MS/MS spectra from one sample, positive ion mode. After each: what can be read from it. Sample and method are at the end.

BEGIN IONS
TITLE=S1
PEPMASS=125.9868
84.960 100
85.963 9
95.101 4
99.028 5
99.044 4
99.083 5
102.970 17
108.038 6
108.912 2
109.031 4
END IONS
Likely inorganic or metal-containing ion. Retention time: 0.8 min.

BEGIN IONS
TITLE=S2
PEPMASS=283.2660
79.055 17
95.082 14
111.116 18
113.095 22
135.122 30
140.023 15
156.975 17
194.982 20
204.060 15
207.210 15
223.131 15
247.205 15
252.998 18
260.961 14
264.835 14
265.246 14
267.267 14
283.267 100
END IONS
Fragments with one fitting formula: 79.055 C6H7+. Retention time: 0.8 min.

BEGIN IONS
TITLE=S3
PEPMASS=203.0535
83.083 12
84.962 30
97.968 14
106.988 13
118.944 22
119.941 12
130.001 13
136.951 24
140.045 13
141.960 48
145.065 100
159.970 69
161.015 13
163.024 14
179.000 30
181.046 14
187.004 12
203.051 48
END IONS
Fragments with one fitting formula: 140.045 C5H6N3O2+. Retention time: 0.8 min.

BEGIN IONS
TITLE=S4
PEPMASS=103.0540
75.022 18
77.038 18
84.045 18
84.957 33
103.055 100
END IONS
Best ion formula, uncertain: C8H7+. A better scan would help confirm this. Retention time: 0.9 min.

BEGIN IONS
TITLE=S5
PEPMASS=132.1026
77.006 11
78.984 5
84.964 7
86.097 100 C5H12N+ loss of CH2O2
103.054 9
107.948 3
132.102 75 precursor
END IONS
Tentatively Leucine, CC(C)CC(N)C(=O)O or a related isomer (C6H13NO2, [M+H]+). Likely class: Carboxylic acids and derivatives. Retention time: 0.9 min.
Structure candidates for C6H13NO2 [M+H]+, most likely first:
- Leucine, CC(C)CC(N)C(=O)O 0.59
- Isoleucine, CCC(C)C(N)C(=O)O 0.05
- none of these 0.36

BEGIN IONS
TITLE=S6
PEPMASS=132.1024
84.959 5
86.097 100 C5H12N+ loss of CH2O2
87.043 4
87.102 6
103.053 8
113.966 10
114.051 4
116.039 3
116.067 3
132.105 23
END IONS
Tentatively Leucine, CC(C)CC(N)C(=O)O or a related isomer (C6H13NO2, [M+H]+). Likely class: Carboxylic acids and derivatives. A better scan would help confirm this. Retention time: 0.9 min.
Structure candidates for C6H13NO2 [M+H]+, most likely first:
- Leucine, CC(C)CC(N)C(=O)O 0.56
- Isoleucine, CCC(C)C(N)C(=O)O 0.05
- none of these 0.39

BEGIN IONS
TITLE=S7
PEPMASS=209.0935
83.089 13
84.961 25
94.066 35 C6H8N+
117.020 11
121.046 11
126.995 16
136.076 43 C8H10NO+ loss of C2H3NO2
144.964 10
146.061 61 C9H8NO+ loss of CH5NO2
163.027 11 C8H5NO3+•
163.089 19
165.025 10
169.900 10
174.057 34
181.024 17
192.067 100 C10H10NO3+ loss of NH3
193.074 25 C10H11NO3+•
202.959 11
END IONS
Ion C10H13N2O3+, likely [M+H]+ of C10H12N2O3; structure open. Retention time: 0.9 min.
Structure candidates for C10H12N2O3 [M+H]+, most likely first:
- Kynurenine, Nc1ccccc1C(=O)CC(N)C(=O)O 0.10
- none of these 0.90

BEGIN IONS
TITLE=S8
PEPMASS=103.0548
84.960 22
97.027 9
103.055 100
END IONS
The ion is C8H7+. Possibly formed in the source. Retention time: 1.0 min.

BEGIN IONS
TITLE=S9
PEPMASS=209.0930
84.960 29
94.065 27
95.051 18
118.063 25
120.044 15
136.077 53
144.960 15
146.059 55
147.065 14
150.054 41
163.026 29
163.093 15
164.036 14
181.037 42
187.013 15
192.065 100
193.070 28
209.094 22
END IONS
[M+H]+ of C10H12N2O3; best candidate, uncertain: Kynurenine, Nc1ccccc1C(=O)CC(N)C(=O)O. Retention time: 1.0 min.

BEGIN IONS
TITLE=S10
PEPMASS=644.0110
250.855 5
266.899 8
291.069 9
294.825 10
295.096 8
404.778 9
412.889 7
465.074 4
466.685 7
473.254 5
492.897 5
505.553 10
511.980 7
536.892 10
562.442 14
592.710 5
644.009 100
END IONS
Likely inorganic or metal-containing ion. Retention time: 1.0 min.

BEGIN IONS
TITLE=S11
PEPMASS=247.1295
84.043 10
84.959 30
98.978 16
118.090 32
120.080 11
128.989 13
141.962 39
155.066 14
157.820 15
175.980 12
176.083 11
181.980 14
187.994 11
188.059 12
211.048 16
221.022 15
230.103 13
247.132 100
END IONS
Mass differences fit NH3 to 230.103. Retention time: 1.0 min.

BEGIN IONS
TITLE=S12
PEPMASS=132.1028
77.004 9
84.959 13
86.097 100 C5H12N+ loss of CH2O2
87.098 8
90.903 7
92.950 9
103.055 23
132.103 36 precursor
END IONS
Tentatively Leucine, CC(C)CC(N)C(=O)O or a related isomer (C6H13NO2, [M+H]+). Likely class: Carboxylic acids and derivatives. Retention time: 1.1 min.
Structure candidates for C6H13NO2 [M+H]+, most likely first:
- Leucine, CC(C)CC(N)C(=O)O 0.29
- Isoleucine, CCC(C)C(N)C(=O)O 0.05
- none of these 0.66

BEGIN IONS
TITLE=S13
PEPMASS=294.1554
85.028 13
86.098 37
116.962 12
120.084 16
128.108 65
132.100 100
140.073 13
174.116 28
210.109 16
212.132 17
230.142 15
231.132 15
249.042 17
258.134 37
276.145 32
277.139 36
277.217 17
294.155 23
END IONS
The ion is C12H24NO7+. Retention time: 1.1 min.

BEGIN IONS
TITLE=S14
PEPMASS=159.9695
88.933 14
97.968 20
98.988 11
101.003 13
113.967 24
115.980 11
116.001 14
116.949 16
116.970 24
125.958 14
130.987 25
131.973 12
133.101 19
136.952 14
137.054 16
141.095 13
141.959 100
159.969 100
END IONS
Likely inorganic or metal-containing ion. Retention time: 1.1 min.

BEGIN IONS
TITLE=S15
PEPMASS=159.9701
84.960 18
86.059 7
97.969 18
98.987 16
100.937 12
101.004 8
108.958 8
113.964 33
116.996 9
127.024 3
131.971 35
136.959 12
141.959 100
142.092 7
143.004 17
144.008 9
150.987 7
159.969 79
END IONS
Likely inorganic or metal-containing ion. Retention time: 1.2 min.

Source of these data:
Species: Homo sapiens
MS platform: maXis 4G
Study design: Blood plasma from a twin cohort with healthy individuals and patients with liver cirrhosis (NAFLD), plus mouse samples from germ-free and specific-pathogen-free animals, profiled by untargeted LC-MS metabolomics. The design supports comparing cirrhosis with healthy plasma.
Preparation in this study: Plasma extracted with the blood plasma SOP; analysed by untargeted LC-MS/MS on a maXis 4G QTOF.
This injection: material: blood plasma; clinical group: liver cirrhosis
Data set: Nobel twin study blood plasma
MassIVE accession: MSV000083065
